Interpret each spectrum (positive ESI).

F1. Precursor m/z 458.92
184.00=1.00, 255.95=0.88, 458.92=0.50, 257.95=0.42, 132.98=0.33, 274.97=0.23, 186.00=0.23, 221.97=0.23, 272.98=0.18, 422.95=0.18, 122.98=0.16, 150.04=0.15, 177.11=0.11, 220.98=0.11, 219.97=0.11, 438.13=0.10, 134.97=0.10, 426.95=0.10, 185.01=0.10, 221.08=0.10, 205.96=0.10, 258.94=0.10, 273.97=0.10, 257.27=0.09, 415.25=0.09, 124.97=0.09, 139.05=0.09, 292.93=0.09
[M+H]+ of C13H16Cl6N2OS; best candidate, uncertain: Dysideathiazole, CC(CC(=O)NC(CC(C)C(Cl)(Cl)Cl)c1nccs1)C(Cl)(Cl)Cl. RT = 5.9 min

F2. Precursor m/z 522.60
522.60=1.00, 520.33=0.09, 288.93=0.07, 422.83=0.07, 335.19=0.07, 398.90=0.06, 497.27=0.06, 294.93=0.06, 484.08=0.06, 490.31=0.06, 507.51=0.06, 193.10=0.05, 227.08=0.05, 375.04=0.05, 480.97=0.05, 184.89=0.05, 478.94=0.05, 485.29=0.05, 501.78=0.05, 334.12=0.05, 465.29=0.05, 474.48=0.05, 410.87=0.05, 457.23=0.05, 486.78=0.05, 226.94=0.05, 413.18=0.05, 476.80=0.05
Best ion formula, uncertain: C36H76N+. This scan alone may not settle the call. RT = 8.2 min

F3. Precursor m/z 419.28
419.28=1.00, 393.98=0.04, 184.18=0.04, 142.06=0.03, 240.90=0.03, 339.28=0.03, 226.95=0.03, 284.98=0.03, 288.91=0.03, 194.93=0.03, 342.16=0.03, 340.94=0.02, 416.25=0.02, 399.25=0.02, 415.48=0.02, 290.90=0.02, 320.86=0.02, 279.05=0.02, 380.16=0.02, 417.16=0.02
Ion formula C23H40NaO5+; adduct and structure open. This ion alone may not settle the call. RT = 6.5 min

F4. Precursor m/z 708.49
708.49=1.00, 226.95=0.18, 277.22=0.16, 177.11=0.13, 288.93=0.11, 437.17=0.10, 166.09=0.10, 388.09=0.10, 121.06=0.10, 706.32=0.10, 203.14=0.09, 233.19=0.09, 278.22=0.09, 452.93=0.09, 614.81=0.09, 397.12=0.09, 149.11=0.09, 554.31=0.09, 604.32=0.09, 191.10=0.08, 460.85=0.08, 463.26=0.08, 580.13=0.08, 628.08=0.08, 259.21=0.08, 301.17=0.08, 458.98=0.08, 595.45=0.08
Best ion formula, uncertain: C36H70NO12+. This ion alone may not settle the call. RT = 5.4 min

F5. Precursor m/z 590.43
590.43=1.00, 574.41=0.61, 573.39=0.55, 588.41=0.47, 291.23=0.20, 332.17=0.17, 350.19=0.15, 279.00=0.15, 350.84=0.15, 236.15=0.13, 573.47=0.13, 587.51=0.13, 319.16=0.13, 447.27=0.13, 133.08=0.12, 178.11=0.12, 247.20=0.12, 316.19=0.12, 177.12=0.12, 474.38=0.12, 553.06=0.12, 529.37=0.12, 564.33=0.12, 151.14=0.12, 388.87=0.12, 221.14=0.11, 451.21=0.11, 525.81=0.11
Best ion formula, uncertain: C31H60NO9+. This scan alone may not settle the call. RT = 6.4 min

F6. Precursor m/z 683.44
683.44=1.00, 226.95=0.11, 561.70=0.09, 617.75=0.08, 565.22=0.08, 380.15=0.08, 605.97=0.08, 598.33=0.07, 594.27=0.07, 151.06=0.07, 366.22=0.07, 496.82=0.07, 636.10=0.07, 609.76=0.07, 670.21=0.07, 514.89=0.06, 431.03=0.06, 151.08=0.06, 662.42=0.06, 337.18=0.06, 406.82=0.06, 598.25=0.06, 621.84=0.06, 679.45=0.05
Best ion formula, uncertain: C35H64NaO11+. This ion alone may not settle the call. RT = 6.2 min

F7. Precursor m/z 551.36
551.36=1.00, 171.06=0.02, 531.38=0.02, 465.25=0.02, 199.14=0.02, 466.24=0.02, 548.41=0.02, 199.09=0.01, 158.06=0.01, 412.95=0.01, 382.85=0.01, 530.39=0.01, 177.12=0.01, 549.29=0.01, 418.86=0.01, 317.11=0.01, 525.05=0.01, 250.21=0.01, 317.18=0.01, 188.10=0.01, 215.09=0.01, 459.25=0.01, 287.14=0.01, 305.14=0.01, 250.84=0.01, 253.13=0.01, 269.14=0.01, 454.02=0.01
Best ion formula, uncertain: C29H52NaO8+. This ion alone may not settle the call. RT = 6.3 min

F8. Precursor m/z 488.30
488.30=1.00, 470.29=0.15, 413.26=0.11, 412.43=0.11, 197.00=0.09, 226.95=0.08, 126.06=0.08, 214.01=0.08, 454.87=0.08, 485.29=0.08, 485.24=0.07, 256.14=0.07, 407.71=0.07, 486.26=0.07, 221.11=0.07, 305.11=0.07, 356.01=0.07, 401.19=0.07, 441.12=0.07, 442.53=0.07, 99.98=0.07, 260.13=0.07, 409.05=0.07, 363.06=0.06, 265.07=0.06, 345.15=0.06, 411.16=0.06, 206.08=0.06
Best ion formula, uncertain: C26H43NNaO6+. This scan alone may not settle the call. RT = 2.9 min

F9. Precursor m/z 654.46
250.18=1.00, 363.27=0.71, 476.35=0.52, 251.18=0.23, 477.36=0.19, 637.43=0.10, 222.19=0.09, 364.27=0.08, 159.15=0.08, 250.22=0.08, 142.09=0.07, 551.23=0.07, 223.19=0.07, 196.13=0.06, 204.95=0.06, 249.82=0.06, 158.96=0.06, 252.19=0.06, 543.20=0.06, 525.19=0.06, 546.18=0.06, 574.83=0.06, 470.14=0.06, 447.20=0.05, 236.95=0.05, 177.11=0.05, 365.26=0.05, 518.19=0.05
Likely dragonamide A, C#CCCCCC(C)C(=O)N(C)C(C(=O)N(C)C(C(=O)N(C)C(C(=O)N(C)C(Cc1ccccc1)C(N)=O)C(C)C)C(C)C)C(C)C or a close isomer (C37H59N5O5, [M+H]+). RT = 5.3 min.
Candidates for C37H59N5O5 [M+H]+, with the chance of each: dragonamide A, C#CCCCCC(C)C(=O)N(C)C(C(=O)N(C)C(C(=O)N(C)C(C(=O)N(C)C(Cc1ccccc1)C(N)=O)C(C)C)C(C)C)C(C)C, p=0.72; not listed, p=0.28

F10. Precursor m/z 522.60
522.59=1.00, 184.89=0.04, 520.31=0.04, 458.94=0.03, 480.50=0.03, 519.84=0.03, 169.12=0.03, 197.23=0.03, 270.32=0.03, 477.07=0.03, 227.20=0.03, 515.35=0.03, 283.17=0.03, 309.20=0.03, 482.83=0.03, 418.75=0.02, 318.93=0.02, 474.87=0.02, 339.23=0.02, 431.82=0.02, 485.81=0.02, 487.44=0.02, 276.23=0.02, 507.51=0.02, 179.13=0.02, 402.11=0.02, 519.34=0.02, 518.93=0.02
Best ion formula, uncertain: C36H76N+. RT = 8.8 min

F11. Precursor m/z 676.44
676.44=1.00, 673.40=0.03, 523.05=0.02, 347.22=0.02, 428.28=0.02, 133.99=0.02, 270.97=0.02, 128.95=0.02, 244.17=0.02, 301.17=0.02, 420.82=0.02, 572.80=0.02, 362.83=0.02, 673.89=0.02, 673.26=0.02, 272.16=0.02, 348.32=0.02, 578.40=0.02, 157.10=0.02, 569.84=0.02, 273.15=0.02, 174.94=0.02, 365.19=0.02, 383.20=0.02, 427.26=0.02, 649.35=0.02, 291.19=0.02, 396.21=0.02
Ion formula C37H59N5NaO5+; adduct and structure open. This ion alone may not settle the call. RT = 5.3 min

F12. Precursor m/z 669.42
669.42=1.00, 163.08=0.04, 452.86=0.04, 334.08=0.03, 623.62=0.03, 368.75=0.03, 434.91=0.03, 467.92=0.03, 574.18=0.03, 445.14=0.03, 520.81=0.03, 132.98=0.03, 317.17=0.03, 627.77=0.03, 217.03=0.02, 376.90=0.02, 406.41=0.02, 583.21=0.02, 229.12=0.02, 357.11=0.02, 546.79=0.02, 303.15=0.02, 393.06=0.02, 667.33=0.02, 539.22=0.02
Ion formula C34H62NaO11+; adduct and structure open. This ion alone may not settle the call. RT = 5.4 min

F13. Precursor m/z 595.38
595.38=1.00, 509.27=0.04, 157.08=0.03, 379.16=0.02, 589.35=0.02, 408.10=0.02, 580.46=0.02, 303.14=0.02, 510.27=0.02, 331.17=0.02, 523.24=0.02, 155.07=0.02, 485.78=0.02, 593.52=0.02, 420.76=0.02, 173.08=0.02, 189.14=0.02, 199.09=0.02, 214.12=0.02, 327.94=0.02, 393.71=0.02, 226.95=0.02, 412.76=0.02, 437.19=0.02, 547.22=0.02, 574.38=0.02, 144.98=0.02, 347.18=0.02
Best ion formula, uncertain: C31H56NaO9+. This ion alone may not settle the call. RT = 6.3 min

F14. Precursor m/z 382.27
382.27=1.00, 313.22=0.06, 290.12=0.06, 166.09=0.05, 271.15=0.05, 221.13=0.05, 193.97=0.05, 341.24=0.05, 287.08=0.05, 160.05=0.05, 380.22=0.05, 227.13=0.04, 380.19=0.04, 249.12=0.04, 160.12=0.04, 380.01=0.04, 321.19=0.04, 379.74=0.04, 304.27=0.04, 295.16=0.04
Ion formula C23H37NNaO2+; adduct and structure open. This ion alone may not settle the call. RT = 6.9 min

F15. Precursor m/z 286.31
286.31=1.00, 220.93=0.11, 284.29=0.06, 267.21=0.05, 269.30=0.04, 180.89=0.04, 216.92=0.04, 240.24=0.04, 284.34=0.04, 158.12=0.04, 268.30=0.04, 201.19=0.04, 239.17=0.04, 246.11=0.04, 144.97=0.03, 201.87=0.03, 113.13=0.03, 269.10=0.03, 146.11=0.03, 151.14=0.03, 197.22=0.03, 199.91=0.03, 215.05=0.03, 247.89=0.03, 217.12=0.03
Best ion formula, uncertain: C18H40NO+. This scan alone may not settle the call. RT = 7.6 min

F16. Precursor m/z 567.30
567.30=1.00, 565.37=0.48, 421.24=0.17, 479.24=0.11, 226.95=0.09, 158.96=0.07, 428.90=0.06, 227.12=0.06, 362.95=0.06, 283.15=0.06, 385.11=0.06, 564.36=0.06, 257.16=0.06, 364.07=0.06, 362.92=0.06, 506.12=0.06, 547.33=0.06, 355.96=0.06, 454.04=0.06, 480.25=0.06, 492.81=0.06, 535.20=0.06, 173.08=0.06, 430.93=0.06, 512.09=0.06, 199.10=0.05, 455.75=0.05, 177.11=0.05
Best ion formula, uncertain: C34H39N4O4+. This scan alone may not settle the call. RT = 6.8 min

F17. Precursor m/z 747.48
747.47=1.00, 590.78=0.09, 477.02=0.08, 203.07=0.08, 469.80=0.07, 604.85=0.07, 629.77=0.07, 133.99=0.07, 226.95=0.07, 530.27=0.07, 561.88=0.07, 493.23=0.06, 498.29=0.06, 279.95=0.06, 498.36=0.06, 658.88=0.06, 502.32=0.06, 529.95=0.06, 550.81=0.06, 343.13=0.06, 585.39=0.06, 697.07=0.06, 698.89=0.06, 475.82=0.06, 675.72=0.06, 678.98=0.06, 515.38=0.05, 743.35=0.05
Best ion formula, uncertain: C40H64N6NaO6+. This ion alone may not settle the call. RT = 4.5 min

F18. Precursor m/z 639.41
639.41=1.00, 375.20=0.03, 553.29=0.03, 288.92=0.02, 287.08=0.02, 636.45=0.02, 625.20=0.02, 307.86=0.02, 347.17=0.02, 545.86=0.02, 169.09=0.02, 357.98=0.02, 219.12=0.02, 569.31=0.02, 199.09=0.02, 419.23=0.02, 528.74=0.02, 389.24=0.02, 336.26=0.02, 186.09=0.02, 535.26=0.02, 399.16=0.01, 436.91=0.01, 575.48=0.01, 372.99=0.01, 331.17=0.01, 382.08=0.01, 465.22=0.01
Best ion formula, uncertain: C33H60NaO10+. This ion alone may not settle the call. RT = 6.3 min

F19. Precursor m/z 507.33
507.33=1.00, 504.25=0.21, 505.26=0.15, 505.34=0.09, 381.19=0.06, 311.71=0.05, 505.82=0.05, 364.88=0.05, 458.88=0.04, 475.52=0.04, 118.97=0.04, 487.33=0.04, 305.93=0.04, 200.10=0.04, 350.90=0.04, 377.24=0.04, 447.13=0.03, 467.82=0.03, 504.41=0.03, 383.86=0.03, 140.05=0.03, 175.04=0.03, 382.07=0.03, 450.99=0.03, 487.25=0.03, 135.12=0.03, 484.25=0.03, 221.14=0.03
Best ion formula, uncertain: C29H47O7+. This scan alone may not settle the call. RT = 6.5 min

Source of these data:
Source: Cyanobacteria
Instrument: maXis
Preparation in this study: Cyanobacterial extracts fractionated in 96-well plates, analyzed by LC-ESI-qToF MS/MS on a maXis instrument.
Sample metadata: method: LC-ESI-qToF MS/MS, maXis
Project: Cyanobacteria
Repository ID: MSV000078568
